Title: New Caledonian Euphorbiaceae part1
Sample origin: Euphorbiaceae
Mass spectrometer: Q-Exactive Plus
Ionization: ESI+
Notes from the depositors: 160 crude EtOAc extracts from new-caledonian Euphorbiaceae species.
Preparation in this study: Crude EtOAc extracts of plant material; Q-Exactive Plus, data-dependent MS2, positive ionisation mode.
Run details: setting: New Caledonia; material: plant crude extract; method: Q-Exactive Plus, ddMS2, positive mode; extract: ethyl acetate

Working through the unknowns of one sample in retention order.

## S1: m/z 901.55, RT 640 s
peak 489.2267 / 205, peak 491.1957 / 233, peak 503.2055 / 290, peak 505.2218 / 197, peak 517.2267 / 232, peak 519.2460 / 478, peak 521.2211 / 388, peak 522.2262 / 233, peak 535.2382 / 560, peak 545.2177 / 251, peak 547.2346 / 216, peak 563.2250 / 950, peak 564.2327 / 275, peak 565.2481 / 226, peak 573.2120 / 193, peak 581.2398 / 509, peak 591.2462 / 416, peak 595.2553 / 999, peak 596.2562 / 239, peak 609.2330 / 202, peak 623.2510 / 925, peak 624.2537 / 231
No annotation.

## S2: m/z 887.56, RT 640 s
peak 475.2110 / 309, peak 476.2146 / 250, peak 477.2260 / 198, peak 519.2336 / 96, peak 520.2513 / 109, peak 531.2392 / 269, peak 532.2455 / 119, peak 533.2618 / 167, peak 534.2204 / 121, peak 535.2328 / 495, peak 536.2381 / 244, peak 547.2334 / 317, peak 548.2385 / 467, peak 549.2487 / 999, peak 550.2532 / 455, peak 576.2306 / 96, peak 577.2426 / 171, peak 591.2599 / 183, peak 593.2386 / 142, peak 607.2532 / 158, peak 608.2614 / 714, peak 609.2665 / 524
Tentative composition C55H73N4O6+. The selected precursor is its M+2 isotope peak. Confidence 0.67.

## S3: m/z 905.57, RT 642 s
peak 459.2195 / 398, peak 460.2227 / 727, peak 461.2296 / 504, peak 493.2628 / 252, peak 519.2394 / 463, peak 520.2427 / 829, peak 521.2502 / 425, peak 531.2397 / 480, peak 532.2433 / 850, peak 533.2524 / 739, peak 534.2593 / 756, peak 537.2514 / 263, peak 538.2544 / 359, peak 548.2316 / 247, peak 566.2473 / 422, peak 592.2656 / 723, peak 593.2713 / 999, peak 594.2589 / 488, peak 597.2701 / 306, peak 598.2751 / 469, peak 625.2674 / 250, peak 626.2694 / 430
Likely formula C55H74N4O7 ([M+H]+, ion C55H75N4O7+). Likely class: Tetrapyrroles and derivatives. The selected precursor is its M+2 isotope peak. Confidence 0.77.
